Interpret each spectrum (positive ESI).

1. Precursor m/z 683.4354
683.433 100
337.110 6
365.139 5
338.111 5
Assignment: Ion formula probably C35H64NaO11+. This ion alone may not settle the call. Retention time: 457 s.

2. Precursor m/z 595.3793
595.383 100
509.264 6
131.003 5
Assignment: Composition C31H56NaO9+; not identified further. This ion alone may not settle the call. Retention time: 459 s.

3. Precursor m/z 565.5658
310.310 100 C20H40NO+
282.279 98 C18H36NO+
327.338 31 C20H43N2O+
299.306 30 C18H39N2O+
311.314 26
309.325 18 C20H41N2+
283.281 14
281.296 12 C18H37N2+
565.564 8 C36H73N2O2+ precursor
328.344 6
300.309 5
563.376 5
284.285 3
312.320 3
Assignment: Tentatively N-[2-(hexadecanoylamino)ethyl]octadecanamide, CCCCCCCCCCCCCCCCCC(=O)NCCNC(=O)CCCCCCCCCCCCCCC or a related isomer (C36H72N2O2, [M+H]+). Estimated probability 0.52. Retention time: 611 s.
Ranked candidates for C36H72N2O2 [M+H]+: 0.43 N-[2-(hexadecanoylamino)ethyl]octadecanamide, CCCCCCCCCCCCCCCCCC(=O)NCCNC(=O)CCCCCCCCCCCCCCC; 0.57 not listed

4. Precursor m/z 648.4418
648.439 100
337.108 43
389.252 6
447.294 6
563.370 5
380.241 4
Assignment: Ranked ion formulas (unconfirmed): C35H63NNaO8+, score 0.12. Retention time: 686 s.

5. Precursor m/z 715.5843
715.585 100 C43H80NaO6+ precursor
411.346 7
605.550 7
627.530 6 C39H72NaO4+ loss of C4H8O2
431.311 5 C25H44NaO4+
409.329 4
410.339 4
606.550 3
433.331 3
712.442 2
628.541 2
434.333 2
607.556 2
412.358 1
432.319 1
Assignment: Ion C43H80NaO6+, likely [M+Na]+ of C43H80O6; structure open. Class: Glycerolipids. Estimated probability 0.97. Retention time: 696 s.

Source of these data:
Instrument: maXis
This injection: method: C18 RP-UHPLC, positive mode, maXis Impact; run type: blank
Project: GFOP - Food - Plate3 fermentedLQ
